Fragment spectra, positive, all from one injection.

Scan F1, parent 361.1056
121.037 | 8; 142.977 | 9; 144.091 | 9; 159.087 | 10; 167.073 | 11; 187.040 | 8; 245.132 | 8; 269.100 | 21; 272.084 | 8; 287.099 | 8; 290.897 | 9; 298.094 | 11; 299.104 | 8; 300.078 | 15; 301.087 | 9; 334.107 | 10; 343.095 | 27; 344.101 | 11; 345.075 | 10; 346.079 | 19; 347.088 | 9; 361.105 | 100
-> Best ion formula, uncertain: C22H17O5+. Eluted at 11.3 min.

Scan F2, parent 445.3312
69.069 | 21 "C5H9+"; 91.065 | 5; 99.080 | 13 "C6H11O+"; 109.100 | 7 "C8H13+"; 111.044 | 6 "C6H7O2+"; 111.119 | 8; 123.079 | 6; 125.130 | 5; 136.086 | 7; 139.115 | 5; 151.076 | 100 "C9H11O2+"; 152.078 | 13; 168.073 | 8; 171.138 | 6 "C10H19O2+"; 173.093 | 6; 191.106 | 13 "C12H15O2+"; 193.122 | 6 "C12H17O2+"; 196.177 | 6; 205.122 | 5 "C13H17O2+"; 231.141 | 6; 239.198 | 5; 445.336 | 6
-> Ion formula C28H45O4+; adduct and structure open. This scan alone may not settle the call. Eluted at 11.6 min.

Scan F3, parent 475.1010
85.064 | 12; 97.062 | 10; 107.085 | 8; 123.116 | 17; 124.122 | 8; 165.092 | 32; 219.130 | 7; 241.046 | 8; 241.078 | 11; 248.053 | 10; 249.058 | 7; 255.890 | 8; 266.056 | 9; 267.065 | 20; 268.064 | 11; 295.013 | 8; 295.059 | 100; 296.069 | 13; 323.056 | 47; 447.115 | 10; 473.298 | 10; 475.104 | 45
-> Best ion formula, uncertain: C26H19O9+. Eluted at 11.5 min.

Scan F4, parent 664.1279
488.097 | 100 "C26H18NO9+"; 489.102 | 28; 490.107 | 6; 664.129 | 13 "C32H26NO15+ precursor"
-> Best ion formula, uncertain: C32H26NO15+. Eluted at 11.5 min.

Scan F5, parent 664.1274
188.072 | 6; 460.100 | 5 "C25H18NO8+"; 488.097 | 100 "C26H18NO9+"; 489.100 | 29; 490.102 | 11; 502.322 | 5; 664.128 | 10 "C32H26NO15+ precursor"
-> Best ion formula, uncertain: C32H26NO15+. Eluted at 11.4 min.

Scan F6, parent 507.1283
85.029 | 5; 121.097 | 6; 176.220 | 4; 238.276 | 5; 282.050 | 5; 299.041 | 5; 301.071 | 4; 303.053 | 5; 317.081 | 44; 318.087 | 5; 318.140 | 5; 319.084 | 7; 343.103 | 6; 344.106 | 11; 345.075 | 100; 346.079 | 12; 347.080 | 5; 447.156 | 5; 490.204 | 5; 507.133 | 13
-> Neutral losses: C6H10O5 to 345.075. Low-mass fragments fit 121.097 C4H13N2O2+. Eluted at 11.4 min.

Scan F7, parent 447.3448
64.030 | 5; 81.069 | 4; 109.101 | 6 "C8H13+"; 151.075 | 100 "C9H11O2+"; 152.077 | 21; 177.089 | 10; 191.108 | 16; 192.112 | 4; 205.127 | 4; 317.078 | 4; 411.316 | 5; 429.338 | 6; 430.350 | 6
-> Ion C28H47O4+, likely [M+H]+ of C28H46O4; structure open. Likely class: Prenol lipids. Eluted at 11.3 min.
Chance of each structure for C28H46O4 [M+H]+: 13'-Carboxy-gamma-tocopherol, Cc1c(O)cc2c(c1C)OC(C)(CCCC(C)CCCC(C)CCCC(C)C(=O)O)CC2: 0.15; something else: 0.85

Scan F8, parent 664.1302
488.097 | 100 "C26H18NO9+"; 489.101 | 37; 490.103 | 7; 664.135 | 11 "C32H26NO15+ precursor"
-> Best ion formula, uncertain: C32H26NO15+. Eluted at 11.5 min.

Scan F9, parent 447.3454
123.081 | 11; 124.087 | 4; 137.074 | 5; 151.076 | 100 "C9H11O2+"; 152.077 | 6; 173.095 | 6 "C12H13O+"; 191.106 | 10 "C12H15O2+"; 191.128 | 6 "C9H19O4+"; 192.108 | 5; 205.122 | 7 "C13H17O2+"; 303.195 | 5 "C19H27O3+"; 430.343 | 6
-> Ion C28H47O4+, likely [M+H]+ of C28H46O4; structure open. This scan alone may not settle the call. Eluted at 11.3 min.
Chance of each structure for C28H46O4 [M+H]+: 13'-Carboxy-gamma-tocopherol, Cc1c(O)cc2c(c1C)OC(C)(CCCC(C)CCCC(C)CCCC(C)C(=O)O)CC2: 0.13; something else: 0.87

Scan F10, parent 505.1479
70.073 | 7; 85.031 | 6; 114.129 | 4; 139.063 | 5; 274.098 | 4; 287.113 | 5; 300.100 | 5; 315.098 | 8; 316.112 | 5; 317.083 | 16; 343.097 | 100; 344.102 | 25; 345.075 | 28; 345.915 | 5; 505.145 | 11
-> Reads as metal adduct ion. Eluted at 11.3 min.

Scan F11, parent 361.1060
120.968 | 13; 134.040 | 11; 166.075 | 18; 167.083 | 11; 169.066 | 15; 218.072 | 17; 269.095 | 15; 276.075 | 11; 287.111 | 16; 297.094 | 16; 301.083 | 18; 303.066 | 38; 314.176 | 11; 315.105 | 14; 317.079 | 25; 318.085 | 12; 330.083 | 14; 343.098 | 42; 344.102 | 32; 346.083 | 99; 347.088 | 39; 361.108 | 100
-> Ion C22H17O5+, likely [M+H]+ of C22H16O5; structure open. Eluted at 11.3 min.

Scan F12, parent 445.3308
69.069 | 6 "C5H9+"; 97.064 | 5 "C6H9O+"; 99.080 | 6 "C6H11O+"; 111.115 | 6; 123.079 | 4 "C8H11O+"; 139.111 | 5 "C9H15O+"; 151.075 | 100 "C9H11O2+"; 152.077 | 11; 191.106 | 18 "C12H15O2+"; 205.125 | 7; 445.331 | 5 "C28H45O4+ precursor"
-> Best ion formula, uncertain: C28H45O4+. Likely class: Prenol lipids. Eluted at 11.5 min.

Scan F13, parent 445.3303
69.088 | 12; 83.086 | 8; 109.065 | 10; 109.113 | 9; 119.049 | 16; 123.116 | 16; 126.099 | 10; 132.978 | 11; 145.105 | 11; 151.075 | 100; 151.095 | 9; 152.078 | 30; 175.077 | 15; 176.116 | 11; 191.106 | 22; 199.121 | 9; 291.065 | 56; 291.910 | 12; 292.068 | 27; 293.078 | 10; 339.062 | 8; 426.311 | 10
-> Best ion formula, uncertain: C28H45O4+. Eluted at 11.1 min.

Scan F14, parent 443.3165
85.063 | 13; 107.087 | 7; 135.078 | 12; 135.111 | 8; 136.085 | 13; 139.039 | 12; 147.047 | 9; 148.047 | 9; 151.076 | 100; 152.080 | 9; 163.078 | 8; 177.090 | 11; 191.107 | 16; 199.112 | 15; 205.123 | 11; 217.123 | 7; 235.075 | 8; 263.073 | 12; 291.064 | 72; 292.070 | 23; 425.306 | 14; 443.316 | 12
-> Neutral losses: H2O to 425.306. Low-mass fragments fit 151.076 C9H11O2+, 139.039 C7H7O3+. Eluted at 11.1 min.

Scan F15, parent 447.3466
83.086 | 5 "C6H11+"; 91.053 | 7 "C7H7+"; 95.084 | 7 "C7H11+"; 99.080 | 7 "C6H11O+"; 109.099 | 6; 111.117 | 4 "C8H15+"; 123.081 | 6 "C8H11O+"; 125.134 | 4; 151.075 | 100 "C9H11O2+"; 152.079 | 17; 153.082 | 4; 177.087 | 6; 191.105 | 18 "C12H15O2+"; 205.122 | 6 "C13H17O2+"; 217.119 | 6; 387.084 | 4; 429.335 | 12 "C28H45O3+"
-> Best ion formula, uncertain: C28H47O4+. Likely class: Prenol lipids. Eluted at 11.3 min.
Chance of each structure for C28H46O4 [M+H]+: 13'-Carboxy-gamma-tocopherol, Cc1c(O)cc2c(c1C)OC(C)(CCCC(C)CCCC(C)CCCC(C)C(=O)O)CC2: 0.15; something else: 0.85

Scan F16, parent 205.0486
65.038 | 12 "C5H5+"; 65.048 | 11; 77.040 | 12; 78.046 | 6; 83.012 | 23 "C4H3O2+"; 85.065 | 7; 89.038 | 9 "C7H5+"; 91.052 | 7; 102.045 | 8; 105.032 | 5; 107.082 | 7; 121.027 | 100 "C7H5O2+"; 122.032 | 19; 123.082 | 7; 130.042 | 5; 146.035 | 5; 147.047 | 5; 160.049 | 9; 173.060 | 5; 177.053 | 35 "C10H9O3+"; 178.025 | 8; 205.050 | 40 "C11H9O4+ precursor"
-> Ion C11H9O4+, likely [M+H]+ of C11H8O4; structure open. Eluted at 11.5 min.

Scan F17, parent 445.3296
83.083 | 6; 105.070 | 16 "C8H9+"; 107.085 | 8 "C8H11+"; 109.102 | 26 "C8H13+"; 121.062 | 8; 122.103 | 9; 151.075 | 100 "C9H11O2+"; 151.098 | 8; 152.079 | 12; 161.098 | 10; 163.147 | 7 "C12H19+"; 173.060 | 11 "C11H9O2+"; 175.113 | 7; 191.105 | 9; 199.079 | 6; 210.972 | 15; 268.013 | 10; 279.071 | 6; 281.100 | 7; 292.064 | 10; 427.322 | 9; 429.347 | 6
-> Best ion formula, uncertain: C28H45O4+. Eluted at 11.2 min.

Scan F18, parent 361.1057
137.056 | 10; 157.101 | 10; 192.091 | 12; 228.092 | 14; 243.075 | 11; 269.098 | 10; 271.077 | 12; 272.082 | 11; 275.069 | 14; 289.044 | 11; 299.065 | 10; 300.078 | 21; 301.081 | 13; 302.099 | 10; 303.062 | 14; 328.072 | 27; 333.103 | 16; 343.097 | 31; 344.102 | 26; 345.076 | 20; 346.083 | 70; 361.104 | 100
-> Low-mass fragments fit 157.101 C12H13+. Eluted at 11.3 min.

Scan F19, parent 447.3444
47.040 | 6; 57.074 | 8; 97.102 | 6 "C7H13+"; 106.074 | 8; 136.119 | 9; 138.062 | 7; 139.056 | 6; 139.141 | 9; 151.075 | 100 "C9H11O2+"; 152.076 | 6; 165.078 | 6; 177.048 | 12; 177.092 | 11 "C11H13O2+"; 178.091 | 6; 189.132 | 10; 191.108 | 11; 209.113 | 7; 213.124 | 9; 225.222 | 6; 336.134 | 6; 429.341 | 9; 430.349 | 6
-> Best ion formula, uncertain: C28H47O4+. Eluted at 11.3 min.
Chance of each structure for C28H46O4 [M+H]+: 13'-Carboxy-gamma-tocopherol, Cc1c(O)cc2c(c1C)OC(C)(CCCC(C)CCCC(C)CCCC(C)C(=O)O)CC2: 0.14; something else: 0.86

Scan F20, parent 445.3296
79.054 | 5 "C6H7+"; 81.072 | 5; 86.123 | 4; 99.079 | 10 "C6H11O+"; 109.101 | 10 "C8H13+"; 123.080 | 4 "C8H11O+"; 151.075 | 100 "C9H11O2+"; 152.080 | 8; 177.092 | 8; 191.107 | 9 "C12H15O2+"; 205.120 | 11; 275.199 | 5 "C18H27O2+"; 427.323 | 5; 429.327 | 8
-> Ion C28H45O4+, likely [M+H]+ of C28H44O4; structure open. Likely class: Prenol lipids. Eluted at 11.4 min.

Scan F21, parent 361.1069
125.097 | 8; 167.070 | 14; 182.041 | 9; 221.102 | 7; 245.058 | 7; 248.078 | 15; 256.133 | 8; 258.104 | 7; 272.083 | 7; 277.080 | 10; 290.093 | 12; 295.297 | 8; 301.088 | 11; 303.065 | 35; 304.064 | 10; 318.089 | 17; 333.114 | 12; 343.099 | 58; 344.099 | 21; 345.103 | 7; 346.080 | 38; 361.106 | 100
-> Ion formula C22H17O5+; adduct and structure open. This scan alone may not settle the call. Eluted at 11.3 min.

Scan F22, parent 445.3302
69.069 | 13 "C5H9+"; 71.083 | 5; 81.071 | 8; 95.087 | 5; 97.064 | 9 "C6H9O+"; 99.080 | 20 "C6H11O+"; 112.048 | 5; 121.099 | 6; 123.045 | 4; 123.080 | 9 "C8H11O+"; 139.111 | 7 "C9H15O+"; 151.075 | 100 "C9H11O2+"; 152.080 | 9; 165.092 | 4; 191.106 | 14 "C12H15O2+"; 205.124 | 5; 303.197 | 5; 309.279 | 4 "C20H37O2+"; 427.332 | 4
-> Ion C28H45O4+, likely [M+H]+ of C28H44O4; structure open. Likely class: Prenol lipids. Eluted at 11.4 min.

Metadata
Organism: Nepenthes x ventrata
MS platform: Bruker Daltonics maXis series
Extract: polar (methanol buffer)
Material: leaf blade
Method: concentrated injection, positive mode
Treatment: fed Drosophila melanogaster
Time: 72 h
Dataset: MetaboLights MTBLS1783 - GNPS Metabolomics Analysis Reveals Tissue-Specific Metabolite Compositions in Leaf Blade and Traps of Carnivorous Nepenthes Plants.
Tags: GNPS Metabolomics MetaboLights
Accession: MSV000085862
